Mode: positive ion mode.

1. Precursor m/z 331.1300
mz 101.0596 intens 3 [C5H9O2+]
mz 175.0156 intens 30 [C6H8O4P+]
mz 181.0260 intens 1
mz 227.0472 intens 3 [C10H12O4P+]
mz 231.0782 intens 12 [C10H16O4P+]
mz 275.0681 intens 12 [C11H16O6P+]
mz 331.1306 intens 100 [precursor]
Best ion formula, uncertain: C15H24O6P+. RT 4.7 min.
Chance of each structure for C15H23O6P [M+H]+: CCCCOP(=O)(OCC1(CO)COC1)Oc1ccccc1 (in silico) (15%) | not listed (85%)

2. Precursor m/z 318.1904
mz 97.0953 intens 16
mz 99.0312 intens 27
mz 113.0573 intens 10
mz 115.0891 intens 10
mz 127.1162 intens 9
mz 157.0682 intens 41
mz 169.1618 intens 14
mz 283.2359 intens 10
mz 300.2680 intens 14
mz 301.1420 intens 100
The ion is C15H28NO6+. A better scan would help confirm this. Much of the strong signal is not assigned to this ion. RT 4.9 min.

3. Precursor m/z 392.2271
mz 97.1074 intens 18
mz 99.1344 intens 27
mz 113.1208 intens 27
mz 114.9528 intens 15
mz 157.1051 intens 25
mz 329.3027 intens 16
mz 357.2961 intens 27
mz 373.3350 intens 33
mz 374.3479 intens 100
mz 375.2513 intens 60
Best ion formula, uncertain: C18H34NO8+. A better scan would help confirm this. Much of the strong signal is not assigned to this ion. RT 4.9 min.

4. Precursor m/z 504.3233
mz 97.0645 intens 15 [C6H9O+]
mz 99.0440 intens 12
mz 101.0592 intens 8
mz 109.0648 intens 6 [C7H9O+]
mz 113.0597 intens 10
mz 115.0751 intens 6
mz 319.1078 intens 9
mz 375.1722 intens 100 [C21H28O4P+]
mz 431.2347 intens 58 [C25H36O4P+]
mz 487.2965 intens 17 [C29H44O4P+]
Best ion formula, uncertain: C29H47NO4P+. RT 5.0 min.
Chance of each structure for C29H43O4P [M+NH4]+: CC(C)(C)c1cc2c(c(C(C)(C)C)c1)OP(=O)(O)Oc1c(cc(C(C)(C)C)cc1C(C)(C)C)C2 (47%) | not listed (53%)

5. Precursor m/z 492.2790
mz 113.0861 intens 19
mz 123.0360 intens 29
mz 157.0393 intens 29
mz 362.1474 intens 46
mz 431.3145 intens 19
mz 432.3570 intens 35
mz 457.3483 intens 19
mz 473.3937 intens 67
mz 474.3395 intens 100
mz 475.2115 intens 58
The ion is C23H42NO10+. A better scan would help confirm this. Much of the strong signal is not assigned to this ion. RT 5.1 min.

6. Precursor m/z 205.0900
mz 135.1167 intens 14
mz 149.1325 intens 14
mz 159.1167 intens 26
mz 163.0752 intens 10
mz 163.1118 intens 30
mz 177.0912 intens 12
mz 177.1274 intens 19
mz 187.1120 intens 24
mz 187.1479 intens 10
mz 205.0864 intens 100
By mass alone: 159.1167 C12H15+. RT 5.2 min.

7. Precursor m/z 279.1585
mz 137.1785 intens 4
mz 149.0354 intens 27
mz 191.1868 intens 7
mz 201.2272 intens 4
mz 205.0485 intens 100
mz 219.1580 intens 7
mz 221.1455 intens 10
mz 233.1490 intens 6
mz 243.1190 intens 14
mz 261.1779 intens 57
The ion is C16H23O4+. A better scan would help confirm this. Much of the strong signal is not assigned to this ion. RT 5.3 min.

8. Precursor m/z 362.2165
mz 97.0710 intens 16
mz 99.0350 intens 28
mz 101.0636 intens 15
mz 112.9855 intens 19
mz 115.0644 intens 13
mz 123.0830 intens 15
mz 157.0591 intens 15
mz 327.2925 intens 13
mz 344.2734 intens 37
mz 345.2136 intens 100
Best ion formula, uncertain: C17H32NO7+. RT 5.3 min.

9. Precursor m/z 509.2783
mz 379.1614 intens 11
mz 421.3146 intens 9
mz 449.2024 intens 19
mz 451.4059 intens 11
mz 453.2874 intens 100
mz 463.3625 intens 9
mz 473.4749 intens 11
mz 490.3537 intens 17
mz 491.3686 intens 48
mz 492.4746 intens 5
The ion is C29H43NaO4P+. This ion alone may not settle the call. RT 5.4 min.

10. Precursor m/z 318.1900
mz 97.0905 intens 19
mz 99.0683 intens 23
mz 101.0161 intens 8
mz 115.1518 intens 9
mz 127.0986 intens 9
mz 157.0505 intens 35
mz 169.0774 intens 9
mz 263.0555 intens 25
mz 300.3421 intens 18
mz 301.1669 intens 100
The ion is C15H28NO6+. A better scan would help confirm this. RT 5.7 min.

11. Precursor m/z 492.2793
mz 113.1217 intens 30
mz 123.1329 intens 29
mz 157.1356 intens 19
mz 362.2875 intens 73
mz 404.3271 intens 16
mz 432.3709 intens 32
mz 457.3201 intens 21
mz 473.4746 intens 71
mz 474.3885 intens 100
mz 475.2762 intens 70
The ion is C23H42NO10+. A better scan would help confirm this. Much of the strong signal is not assigned to this ion. RT 5.7 min.

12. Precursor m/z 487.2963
mz 319.1093 intens 19 [C17H20O4P+]
mz 375.1721 intens 100 [C21H28O4P+]
mz 431.2345 intens 14 [C25H36O4P+]
[M+H]+ of C29H43O4P; best candidate, uncertain: CC(C)(C)c1cc2c(c(C(C)(C)C)c1)OP(=O)(O)Oc1c(cc(C(C)(C)C)cc1C(C)(C)C)C2. Likely class: Organic phosphoric acids and derivatives. RT 5.7 min.
Chance of each structure for C29H43O4P [M+H]+: CC(C)(C)c1cc2c(c(C(C)(C)C)c1)OP(=O)(O)Oc1c(cc(C(C)(C)C)cc1C(C)(C)C)C2 (54%) | CC(C)(C)c1ccc2c(C(C)(C)C)c1Cc1c(C(C)(C)C)ccc(c1C(C)(C)C)OP(=O)(O)O2 (4%) | COP1(=O)Oc2c(cc(C(C)(C)C)cc2C(C)(C)C)-c2cc(C(C)(C)C)cc(C(C)(C)C)c2O1 (4%) | CC(C)(C)c1cc2c(c(C(C)(C)C)c1)Cc1c(cc(C(C)(C)C)cc1C(C)(C)C)OP(=O)(O)O2 (4%) | not listed (34%)

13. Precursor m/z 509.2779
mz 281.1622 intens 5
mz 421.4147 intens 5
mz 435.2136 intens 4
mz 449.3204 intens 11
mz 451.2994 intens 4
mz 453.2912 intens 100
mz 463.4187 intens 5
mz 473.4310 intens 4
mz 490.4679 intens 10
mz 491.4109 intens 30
Ion C29H43NaO4P+, likely [M+Na]+ of C29H43O4P; structure open. Likely class: Organic phosphoric acids and derivatives. This ion alone may not settle the call. RT 5.8 min.

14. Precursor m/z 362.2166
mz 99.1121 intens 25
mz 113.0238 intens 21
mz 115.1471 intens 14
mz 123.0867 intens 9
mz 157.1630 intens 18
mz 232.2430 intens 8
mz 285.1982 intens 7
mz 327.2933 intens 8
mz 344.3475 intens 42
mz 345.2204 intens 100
The ion is C17H32NO7+. A better scan would help confirm this. Much of the strong signal is not assigned to this ion. RT 5.8 min.

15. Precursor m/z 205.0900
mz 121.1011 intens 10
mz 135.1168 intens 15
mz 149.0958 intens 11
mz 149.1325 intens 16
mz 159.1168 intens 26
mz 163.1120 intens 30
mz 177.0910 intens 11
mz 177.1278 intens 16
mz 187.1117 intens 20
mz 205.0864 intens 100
By mass alone: 159.1168 C12H15+. RT 5.9 min.

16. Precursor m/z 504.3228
mz 319.1096 intens 7 [C17H20O4P+]
mz 375.1720 intens 100 [C21H28O4P+]
mz 431.2344 intens 63 [C25H36O4P+]
mz 487.2969 intens 17 [C29H44O4P+]
Best ion formula, uncertain: C29H47NO4P+. RT 5.9 min.
Chance of each structure for C29H43O4P [M+NH4]+: CC(C)(C)c1cc2c(c(C(C)(C)C)c1)OP(=O)(O)Oc1c(cc(C(C)(C)C)cc1C(C)(C)C)C2 (47%) | not listed (53%)

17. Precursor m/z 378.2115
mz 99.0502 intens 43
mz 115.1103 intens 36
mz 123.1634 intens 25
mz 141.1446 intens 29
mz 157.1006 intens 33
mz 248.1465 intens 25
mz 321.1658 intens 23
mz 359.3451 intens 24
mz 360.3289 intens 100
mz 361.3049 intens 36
Unknown. RT 6.0 min.

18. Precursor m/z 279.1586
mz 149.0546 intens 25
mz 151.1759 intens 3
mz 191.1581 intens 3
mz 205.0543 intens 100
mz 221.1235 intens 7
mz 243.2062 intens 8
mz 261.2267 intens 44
The ion is C16H23O4+. A better scan would help confirm this. Much of the strong signal is not assigned to this ion. RT 6.0 min.

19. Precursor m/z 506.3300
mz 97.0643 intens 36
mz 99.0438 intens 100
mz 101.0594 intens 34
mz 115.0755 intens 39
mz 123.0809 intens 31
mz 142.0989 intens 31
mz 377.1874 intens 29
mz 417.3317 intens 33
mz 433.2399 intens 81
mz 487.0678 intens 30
By mass alone: 115.0755 C6H11O2+, 101.0594 C5H9O2+, 99.0438 C5H7O2+. RT 6.1 min.

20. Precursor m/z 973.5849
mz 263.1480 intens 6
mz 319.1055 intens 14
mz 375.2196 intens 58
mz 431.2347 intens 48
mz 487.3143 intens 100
Best ion formula, uncertain: C58H87O8P2+. A better scan would help confirm this. RT 6.1 min.

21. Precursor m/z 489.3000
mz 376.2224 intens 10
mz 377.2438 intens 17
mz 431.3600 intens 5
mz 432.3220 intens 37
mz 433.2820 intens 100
Best ion formula, uncertain: C27H46NaO4S+. Much of the strong signal is not assigned to this ion. RT 6.2 min.

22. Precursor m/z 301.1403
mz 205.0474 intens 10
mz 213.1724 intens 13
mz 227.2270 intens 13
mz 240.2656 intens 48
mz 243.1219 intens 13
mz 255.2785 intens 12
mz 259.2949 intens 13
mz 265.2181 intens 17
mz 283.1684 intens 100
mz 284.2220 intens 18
The ion is C16H22NaO4+. This ion alone may not settle the call. Much of the strong signal is not assigned to this ion. RT 6.3 min.

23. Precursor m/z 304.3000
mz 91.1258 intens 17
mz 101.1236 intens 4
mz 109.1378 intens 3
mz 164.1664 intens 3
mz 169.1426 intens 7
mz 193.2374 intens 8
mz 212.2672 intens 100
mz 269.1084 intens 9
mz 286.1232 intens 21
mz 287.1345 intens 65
Best ion formula, uncertain: C21H38N+. A better scan would help confirm this. Much of the strong signal is not assigned to this ion. RT 6.3 min.

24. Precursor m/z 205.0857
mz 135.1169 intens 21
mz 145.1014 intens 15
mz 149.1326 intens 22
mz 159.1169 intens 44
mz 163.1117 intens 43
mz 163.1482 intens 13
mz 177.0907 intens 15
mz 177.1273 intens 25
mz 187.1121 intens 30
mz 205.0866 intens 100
Best ion formula, uncertain: C12H13O3+. A better scan would help confirm this. RT 6.4 min.

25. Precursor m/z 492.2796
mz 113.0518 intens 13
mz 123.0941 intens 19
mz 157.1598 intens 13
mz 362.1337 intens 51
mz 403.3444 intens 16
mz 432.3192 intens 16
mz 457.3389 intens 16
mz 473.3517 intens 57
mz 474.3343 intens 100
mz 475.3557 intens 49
The ion is C23H42NO10+. A better scan would help confirm this. Much of the strong signal is not assigned to this ion. RT 6.4 min.

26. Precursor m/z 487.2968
mz 319.1093 intens 18 [C17H20O4P+]
mz 375.1721 intens 100 [C21H28O4P+]
mz 431.2345 intens 13 [C25H36O4P+]
[M+H]+ of C29H43O4P; best candidate, uncertain: CC(C)(C)c1cc2c(c(C(C)(C)C)c1)OP(=O)(O)Oc1c(cc(C(C)(C)C)cc1C(C)(C)C)C2. Likely class: Organic phosphoric acids and derivatives. RT 6.4 min.
Chance of each structure for C29H43O4P [M+H]+: CC(C)(C)c1cc2c(c(C(C)(C)C)c1)OP(=O)(O)Oc1c(cc(C(C)(C)C)cc1C(C)(C)C)C2 (53%) | CC(C)(C)c1ccc2c(C(C)(C)C)c1Cc1c(C(C)(C)C)ccc(c1C(C)(C)C)OP(=O)(O)O2 (4%) | COP1(=O)Oc2c(cc(C(C)(C)C)cc2C(C)(C)C)-c2cc(C(C)(C)C)cc(C(C)(C)C)c2O1 (4%) | CC(C)(C)c1cc2c(c(C(C)(C)C)c1)Cc1c(cc(C(C)(C)C)cc1C(C)(C)C)OP(=O)(O)O2 (4%) | not listed (35%)

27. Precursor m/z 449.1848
mz 97.0047 intens 8 [CH6O3P+]
mz 117.0100 intens 100
mz 147.0208 intens 48 [C5H8O3P+]
mz 149.0363 intens 14 [C5H10O3P+]
mz 165.0312 intens 26 [C5H10O4P+]
mz 179.0469 intens 13 [C6H12O4P+]
mz 213.0080 intens 17 [C5H11O5P2+]
mz 243.0185 intens 80 [C6H13O6P2+]
mz 361.0966 intens 13 [C15H23O6P2+]
mz 417.1592 intens 18 [C19H31O6P2+]
Best ion formula, uncertain: C20H35O7P2+. RT 6.5 min.

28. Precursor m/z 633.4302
mz 121.0648 intens 16 [C8H9O+]
mz 133.0860 intens 100 [C6H13O3+]
mz 147.0803 intens 10 [C10H11O+]
mz 165.0912 intens 29 [C10H13O2+]
mz 177.1123 intens 30 [C8H17O4+]
mz 209.1176 intens 13 [C12H17O3+]
mz 247.2061 intens 40 [C17H27O+]
mz 291.2322 intens 83 [C19H31O2+]
mz 447.2582 intens 12 [C22H39O9+]
mz 573.3973 intens 9
Best ion formula, uncertain: C32H61N2O10+. RT 6.5 min.
Chance of each structure for C32H57NO10 [M+NH4]+: CCCCCCCCCc1ccc(OCCOCCOCCOCCOCCOCCOCCOCCOC(N)=O)cc1 (in silico) (18%) | not listed (82%)

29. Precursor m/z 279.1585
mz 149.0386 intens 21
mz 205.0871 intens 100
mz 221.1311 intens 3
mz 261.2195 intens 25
The ion is C16H23O4+. A better scan would help confirm this. RT 6.6 min.

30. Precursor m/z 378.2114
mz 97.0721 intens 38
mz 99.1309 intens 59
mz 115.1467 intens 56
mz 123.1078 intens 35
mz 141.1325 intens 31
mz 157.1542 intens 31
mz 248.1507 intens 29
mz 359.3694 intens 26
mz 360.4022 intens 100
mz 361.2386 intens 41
Best ion formula, uncertain: C17H32NO8+. A better scan would help confirm this. Much of the strong signal is not assigned to this ion. RT 6.6 min.

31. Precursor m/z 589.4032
mz 121.0648 intens 24 [C8H9O+]
mz 133.0859 intens 100 [C6H13O3+]
mz 165.0911 intens 43 [C10H13O2+]
mz 177.1121 intens 31 [C8H17O4+]
mz 209.1172 intens 26 [C12H17O3+]
mz 247.2058 intens 38 [C17H27O+]
mz 291.2320 intens 86 [C19H31O2+]
mz 335.2581 intens 12 [C21H35O3+]
mz 403.2326 intens 36 [C20H35O8+]
mz 529.3752 intens 18
Ion C30H57N2O9+, likely [M+NH4]+ of C30H53NO9; structure open. A better scan would help confirm this. RT 6.6 min.

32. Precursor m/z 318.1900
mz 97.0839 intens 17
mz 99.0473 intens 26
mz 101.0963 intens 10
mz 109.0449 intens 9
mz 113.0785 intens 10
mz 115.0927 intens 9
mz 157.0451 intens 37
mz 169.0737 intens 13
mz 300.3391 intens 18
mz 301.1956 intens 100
The ion is C15H28NO6+. A better scan would help confirm this. Much of the strong signal is not assigned to this ion. RT 6.6 min.

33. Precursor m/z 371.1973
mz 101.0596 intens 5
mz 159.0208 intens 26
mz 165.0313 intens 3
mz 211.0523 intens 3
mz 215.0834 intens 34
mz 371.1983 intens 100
Likely metal adduct ion. RT 6.6 min.

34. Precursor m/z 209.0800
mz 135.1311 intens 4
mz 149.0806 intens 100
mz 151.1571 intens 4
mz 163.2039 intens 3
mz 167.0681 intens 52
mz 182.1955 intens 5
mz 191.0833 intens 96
Best ion formula, uncertain: C11H13O4+. A better scan would help confirm this. Much of the strong signal is not assigned to this ion. RT 6.8 min.

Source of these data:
Organism or sample type: Homo sapiens
Instrument: LTQ Orbitrap Velos
Study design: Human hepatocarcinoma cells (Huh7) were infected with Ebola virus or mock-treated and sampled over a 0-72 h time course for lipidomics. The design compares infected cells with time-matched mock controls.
Sample: method: lipidomics LC-MS/MS positive mode, LTQ Orbitrap Velos; time: 0 h; treatment: Ebola virus infection; extract: chloroform/methanol lipid phase (MPLEx); material: hepatocarcinoma cell line cells
Study: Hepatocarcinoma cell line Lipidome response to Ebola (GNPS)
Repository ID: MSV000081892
